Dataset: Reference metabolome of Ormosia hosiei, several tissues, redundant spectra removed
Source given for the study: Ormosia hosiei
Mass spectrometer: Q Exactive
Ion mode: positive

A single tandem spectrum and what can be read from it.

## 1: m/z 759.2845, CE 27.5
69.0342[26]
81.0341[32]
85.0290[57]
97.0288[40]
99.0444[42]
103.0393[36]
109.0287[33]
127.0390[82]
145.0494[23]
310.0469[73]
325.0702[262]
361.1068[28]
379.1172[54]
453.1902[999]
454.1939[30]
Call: Best ion formula, uncertain: C38H47O16+. Estimated probability 0.83.
Peaks:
85.0290 = C4H5O2+
97.0288 = C5H5O2+
99.0444 = C5H7O2+
127.0390 = C6H7O3+
325.0702 = C18H13O6+
379.1172 = C22H19O6+
453.1902 = C26H29O7+
